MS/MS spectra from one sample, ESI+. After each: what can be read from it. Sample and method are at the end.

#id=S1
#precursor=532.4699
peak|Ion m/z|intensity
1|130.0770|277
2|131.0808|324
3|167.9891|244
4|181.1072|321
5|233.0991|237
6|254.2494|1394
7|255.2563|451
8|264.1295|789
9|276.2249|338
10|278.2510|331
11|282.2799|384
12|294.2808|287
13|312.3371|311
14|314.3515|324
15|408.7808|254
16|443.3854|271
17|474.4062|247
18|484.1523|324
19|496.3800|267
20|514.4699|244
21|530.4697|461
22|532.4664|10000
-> The ion is C32H63NNaO3+. Another ion of the same compound would help confirm this. tR 10.3 min.

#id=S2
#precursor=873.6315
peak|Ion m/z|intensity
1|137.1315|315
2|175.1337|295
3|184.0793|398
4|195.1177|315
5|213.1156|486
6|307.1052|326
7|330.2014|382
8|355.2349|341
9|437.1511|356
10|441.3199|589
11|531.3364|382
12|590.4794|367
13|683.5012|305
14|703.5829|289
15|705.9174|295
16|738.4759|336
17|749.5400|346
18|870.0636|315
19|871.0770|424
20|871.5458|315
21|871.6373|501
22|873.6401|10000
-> Tentatively the lipid PS 41:3 (C47H86NO10P, [M+NH4]+). (p = 0.58). tR 10.3 min.
Assigned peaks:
- 873.6401 C47H90N2O10P+ precursor
- 749.5400 C39H78N2O9P+
- 590.4794 C36H64NO5+
- 307.1052 C11H20N2O6P+
- 195.1177 C15H15+
- 175.1337 C9H19O3+
- 137.1315 C10H17+

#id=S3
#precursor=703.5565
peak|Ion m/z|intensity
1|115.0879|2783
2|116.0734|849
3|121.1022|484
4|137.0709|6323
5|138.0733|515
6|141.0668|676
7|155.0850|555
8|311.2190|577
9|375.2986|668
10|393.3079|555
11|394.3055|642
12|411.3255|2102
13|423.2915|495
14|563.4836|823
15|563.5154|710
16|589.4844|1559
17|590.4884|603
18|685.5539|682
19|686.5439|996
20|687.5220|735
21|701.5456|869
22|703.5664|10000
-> Fragments with one fitting formula: 121.1022 C9H13+, 115.0879 C5H11N2O+. Formula: undetermined. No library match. tR 10.5 min.

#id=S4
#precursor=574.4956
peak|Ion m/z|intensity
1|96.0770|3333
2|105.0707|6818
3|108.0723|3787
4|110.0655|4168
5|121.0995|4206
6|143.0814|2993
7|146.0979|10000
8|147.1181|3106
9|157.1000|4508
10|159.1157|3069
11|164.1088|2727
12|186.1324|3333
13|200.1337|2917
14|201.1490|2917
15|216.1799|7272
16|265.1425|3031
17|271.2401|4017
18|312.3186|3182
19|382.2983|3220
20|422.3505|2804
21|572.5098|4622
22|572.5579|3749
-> Fragments with one fitting formula: 147.1181 C11H15+, 105.0707 C8H9+. Formula: undetermined. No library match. tR 10.5 min.

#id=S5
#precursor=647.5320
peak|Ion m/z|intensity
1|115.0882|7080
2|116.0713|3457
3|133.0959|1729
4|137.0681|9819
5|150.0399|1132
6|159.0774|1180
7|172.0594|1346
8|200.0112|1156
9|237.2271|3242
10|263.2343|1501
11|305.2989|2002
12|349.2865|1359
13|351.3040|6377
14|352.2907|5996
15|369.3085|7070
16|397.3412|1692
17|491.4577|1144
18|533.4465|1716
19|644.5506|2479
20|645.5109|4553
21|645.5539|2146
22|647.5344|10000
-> Fragments with one fitting formula: 116.0713 C5H10NO2+. Formula: undetermined. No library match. tR 10.5 min.

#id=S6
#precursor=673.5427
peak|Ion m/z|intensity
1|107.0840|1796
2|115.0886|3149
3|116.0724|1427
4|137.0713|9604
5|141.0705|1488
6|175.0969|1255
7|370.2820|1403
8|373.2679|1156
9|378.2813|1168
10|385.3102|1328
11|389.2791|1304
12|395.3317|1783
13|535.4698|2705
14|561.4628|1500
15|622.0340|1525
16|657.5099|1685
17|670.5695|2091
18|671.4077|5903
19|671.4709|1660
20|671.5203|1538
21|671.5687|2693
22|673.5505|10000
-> Fragments with one fitting formula: 141.0705 C11H9+. Formula: undetermined. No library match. tR 10.6 min.

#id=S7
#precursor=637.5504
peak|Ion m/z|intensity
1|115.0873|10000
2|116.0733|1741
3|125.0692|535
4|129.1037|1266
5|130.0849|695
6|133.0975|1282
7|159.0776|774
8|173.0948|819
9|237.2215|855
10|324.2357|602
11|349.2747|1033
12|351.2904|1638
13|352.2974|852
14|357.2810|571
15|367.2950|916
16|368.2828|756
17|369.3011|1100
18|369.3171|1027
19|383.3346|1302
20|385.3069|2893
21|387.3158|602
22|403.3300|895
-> C38H73N2O5+; most likely C38H72N2O5 as [M+H]+. No structure assigned. (p = 0.71). tR 10.7 min.
Chance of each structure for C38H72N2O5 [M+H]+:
- 15% CCCCCCCC=CCCCCCCCC(=O)OC(CCCCCCCC)CCCCCCC(=O)NC(CCCN)C(=O)O
- 11% CCCCCCC=CCCCCCCCC(=O)OC(CCCCCCCC)CCCCCCCC(=O)NC(CCCN)C(=O)O
- 6% CCCCCCCCCC=CCCCCCCCC(=O)OC(CCCCCC)CCCCCCC(=O)NC(CCCN)C(=O)O
- 68% something else
Assigned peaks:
- 385.3069 C21H41N2O4+
- 369.3011 C22H41O4+
- 368.2828 C21H38NO4+
- 367.2950 C21H39N2O3+
- 351.2904 C22H39O3+
- 349.2747 C22H37O3+
- 237.2215 C16H29O+
- 173.0948 C12H13O+
- 159.0776 C6H11N2O3+
- 133.0975 C5H13N2O2+
- 115.0873 C5H11N2O+

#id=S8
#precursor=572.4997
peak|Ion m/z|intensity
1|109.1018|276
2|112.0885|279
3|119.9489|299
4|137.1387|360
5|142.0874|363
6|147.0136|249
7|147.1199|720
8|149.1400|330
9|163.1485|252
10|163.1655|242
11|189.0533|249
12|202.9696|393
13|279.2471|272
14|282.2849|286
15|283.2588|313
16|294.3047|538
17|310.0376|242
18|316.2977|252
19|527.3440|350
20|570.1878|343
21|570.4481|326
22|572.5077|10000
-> Fragments with one fitting formula: 163.1485 C12H19+, 149.1400 C5H17N4O+, 142.0874 C7H12NO2+, 109.1018 C8H13+. Formula: undetermined. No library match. tR 10.7 min.

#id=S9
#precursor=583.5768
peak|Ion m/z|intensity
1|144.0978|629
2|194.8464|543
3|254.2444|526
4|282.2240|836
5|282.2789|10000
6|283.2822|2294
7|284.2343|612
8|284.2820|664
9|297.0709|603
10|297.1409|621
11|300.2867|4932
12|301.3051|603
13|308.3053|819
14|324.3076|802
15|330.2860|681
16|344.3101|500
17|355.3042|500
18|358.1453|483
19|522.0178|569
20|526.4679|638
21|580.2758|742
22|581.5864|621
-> Tentatively the lipid Cer 36:1;O2 (C36H71NO3, [M+NH4]+). (p = 0.58). tR 11.0 min.
Assigned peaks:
- 282.2789 C18H36NO+

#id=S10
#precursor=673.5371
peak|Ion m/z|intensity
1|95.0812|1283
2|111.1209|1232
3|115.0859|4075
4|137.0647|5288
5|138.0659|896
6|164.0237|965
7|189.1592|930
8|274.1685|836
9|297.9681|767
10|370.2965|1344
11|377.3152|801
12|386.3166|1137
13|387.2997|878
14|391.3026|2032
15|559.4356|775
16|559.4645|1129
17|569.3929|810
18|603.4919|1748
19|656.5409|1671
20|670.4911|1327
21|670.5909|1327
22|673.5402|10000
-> Fragments with one fitting formula: 115.0859 C5H11N2O+. Formula: undetermined. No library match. tR 11.1 min.

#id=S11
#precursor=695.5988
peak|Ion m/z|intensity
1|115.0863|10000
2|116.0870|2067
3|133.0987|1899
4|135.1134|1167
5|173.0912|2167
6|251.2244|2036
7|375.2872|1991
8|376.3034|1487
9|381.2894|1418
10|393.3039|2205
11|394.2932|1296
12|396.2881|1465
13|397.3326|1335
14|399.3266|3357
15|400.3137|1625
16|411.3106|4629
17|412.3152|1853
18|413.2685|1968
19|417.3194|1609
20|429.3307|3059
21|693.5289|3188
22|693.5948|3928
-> Fragments with one fitting formula: 115.0863 C5H11N2O+. Formula: undetermined. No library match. tR 11.2 min.

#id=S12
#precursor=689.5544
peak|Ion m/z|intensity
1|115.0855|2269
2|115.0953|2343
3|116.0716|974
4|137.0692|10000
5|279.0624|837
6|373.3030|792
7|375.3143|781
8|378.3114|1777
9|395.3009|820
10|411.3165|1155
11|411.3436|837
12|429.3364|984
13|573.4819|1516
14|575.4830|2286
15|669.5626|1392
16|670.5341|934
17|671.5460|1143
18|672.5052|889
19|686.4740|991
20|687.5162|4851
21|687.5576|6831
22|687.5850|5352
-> Mass differences fit H2O to 671.5460. Fragments with one fitting formula: 116.0716 C5H10NO2+, 115.0855 C5H11N2O+. Formula: undetermined. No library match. tR 11.2 min.

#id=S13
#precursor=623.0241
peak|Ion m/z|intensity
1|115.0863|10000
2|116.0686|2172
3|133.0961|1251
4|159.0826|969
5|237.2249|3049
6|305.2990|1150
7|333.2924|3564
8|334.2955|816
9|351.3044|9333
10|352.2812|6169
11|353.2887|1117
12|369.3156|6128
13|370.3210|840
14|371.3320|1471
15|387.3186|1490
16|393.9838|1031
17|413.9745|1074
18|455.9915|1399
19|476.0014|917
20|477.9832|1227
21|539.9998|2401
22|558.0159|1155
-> Fragments with one fitting formula: 133.0961 C5H13N2O2+, 115.0863 C5H11N2O+. Formula: undetermined. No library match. tR 11.3 min.

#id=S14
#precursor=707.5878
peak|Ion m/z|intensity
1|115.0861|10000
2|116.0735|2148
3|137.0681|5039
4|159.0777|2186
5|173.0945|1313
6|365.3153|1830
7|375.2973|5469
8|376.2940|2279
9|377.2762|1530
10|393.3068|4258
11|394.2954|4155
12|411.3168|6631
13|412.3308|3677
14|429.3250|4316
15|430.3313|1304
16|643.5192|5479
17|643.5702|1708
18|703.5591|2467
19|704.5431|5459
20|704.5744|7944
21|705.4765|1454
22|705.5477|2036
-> Mass differences fit CH2O2 + H2O to 643.5702. Fragments with one fitting formula: 115.0861 C5H11N2O+. Formula: undetermined. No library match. tR 11.6 min.

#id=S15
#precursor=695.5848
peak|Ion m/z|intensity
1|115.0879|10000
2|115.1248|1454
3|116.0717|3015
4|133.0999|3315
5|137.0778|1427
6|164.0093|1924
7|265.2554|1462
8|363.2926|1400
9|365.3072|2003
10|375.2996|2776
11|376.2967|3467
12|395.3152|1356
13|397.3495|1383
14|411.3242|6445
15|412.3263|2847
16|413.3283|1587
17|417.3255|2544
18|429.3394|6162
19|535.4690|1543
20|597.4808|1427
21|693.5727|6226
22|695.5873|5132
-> Fragments with one fitting formula: 116.0717 C5H10NO2+, 115.0879 C5H11N2O+. Formula: undetermined. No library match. tR 11.9 min.

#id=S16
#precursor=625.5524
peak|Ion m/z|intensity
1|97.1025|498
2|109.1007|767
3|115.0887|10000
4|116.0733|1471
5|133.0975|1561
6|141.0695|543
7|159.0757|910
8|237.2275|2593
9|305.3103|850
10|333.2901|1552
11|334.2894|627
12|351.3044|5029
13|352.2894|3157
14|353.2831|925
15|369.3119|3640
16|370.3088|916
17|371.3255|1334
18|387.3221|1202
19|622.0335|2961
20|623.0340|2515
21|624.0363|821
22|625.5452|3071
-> The ion is C37H73N2O5+. Much of the strong signal is not assigned to this ion. tR 12.0 min.

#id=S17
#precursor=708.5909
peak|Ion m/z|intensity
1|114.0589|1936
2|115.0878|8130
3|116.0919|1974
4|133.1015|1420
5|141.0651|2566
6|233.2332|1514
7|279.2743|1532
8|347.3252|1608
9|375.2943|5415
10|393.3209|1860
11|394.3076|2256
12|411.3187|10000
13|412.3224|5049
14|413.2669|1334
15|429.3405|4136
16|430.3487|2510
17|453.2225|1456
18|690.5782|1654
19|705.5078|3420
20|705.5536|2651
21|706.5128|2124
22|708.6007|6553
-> Mass differences fit H2O to 690.5782. Fragments with one fitting formula: 133.1015 C10H13+, 115.0878 C5H11N2O+. Formula: undetermined. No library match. tR 12.0 min.

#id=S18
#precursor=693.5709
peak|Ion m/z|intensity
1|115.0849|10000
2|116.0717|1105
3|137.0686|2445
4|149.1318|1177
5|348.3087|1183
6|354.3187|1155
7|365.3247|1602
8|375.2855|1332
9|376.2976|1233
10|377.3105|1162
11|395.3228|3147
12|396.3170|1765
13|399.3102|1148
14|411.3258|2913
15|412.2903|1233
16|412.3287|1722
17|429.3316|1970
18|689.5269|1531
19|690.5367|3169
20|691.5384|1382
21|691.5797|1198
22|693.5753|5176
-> Fragments with one fitting formula: 116.0717 C5H10NO2+. Formula: undetermined. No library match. tR 12.1 min.

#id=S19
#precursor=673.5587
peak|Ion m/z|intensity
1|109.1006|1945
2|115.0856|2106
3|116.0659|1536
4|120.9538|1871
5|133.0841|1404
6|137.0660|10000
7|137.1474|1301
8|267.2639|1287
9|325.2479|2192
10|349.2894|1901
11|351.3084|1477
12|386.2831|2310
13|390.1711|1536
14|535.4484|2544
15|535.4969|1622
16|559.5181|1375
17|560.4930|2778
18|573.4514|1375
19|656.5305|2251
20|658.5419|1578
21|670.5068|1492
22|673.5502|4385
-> Mass differences fit NH3 to 656.5305. Fragments with one fitting formula: 115.0856 C5H11N2O+. Formula: undetermined. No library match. tR 12.2 min.

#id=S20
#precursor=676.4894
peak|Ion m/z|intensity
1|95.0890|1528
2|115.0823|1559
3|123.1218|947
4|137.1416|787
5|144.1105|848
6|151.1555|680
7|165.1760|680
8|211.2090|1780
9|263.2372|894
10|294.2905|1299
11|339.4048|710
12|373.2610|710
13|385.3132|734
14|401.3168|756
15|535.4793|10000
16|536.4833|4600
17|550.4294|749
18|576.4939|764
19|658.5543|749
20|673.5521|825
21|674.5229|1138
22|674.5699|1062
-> The ion is C36H71NO8P+. tR 12.2 min.

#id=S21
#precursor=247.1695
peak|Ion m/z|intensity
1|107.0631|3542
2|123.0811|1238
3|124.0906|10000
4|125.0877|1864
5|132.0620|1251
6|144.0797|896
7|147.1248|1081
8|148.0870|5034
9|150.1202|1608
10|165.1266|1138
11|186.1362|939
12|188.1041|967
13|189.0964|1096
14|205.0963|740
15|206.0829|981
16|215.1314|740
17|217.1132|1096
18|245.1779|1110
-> Best ion formula, uncertain: C16H23O2+. Much of the strong signal is not assigned to this ion. tR 12.3 min.

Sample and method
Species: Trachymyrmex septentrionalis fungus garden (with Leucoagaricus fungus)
Acquired on: maXis
Material: fungus garden
Setting: North Carolina (colony collection site)
Health: healthy
Extract: dichloromethane-methanol 2:1
Method: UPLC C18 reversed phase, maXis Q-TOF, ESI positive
Latitude and longitude as deposited: 34.58 N, 78.45 W
Study: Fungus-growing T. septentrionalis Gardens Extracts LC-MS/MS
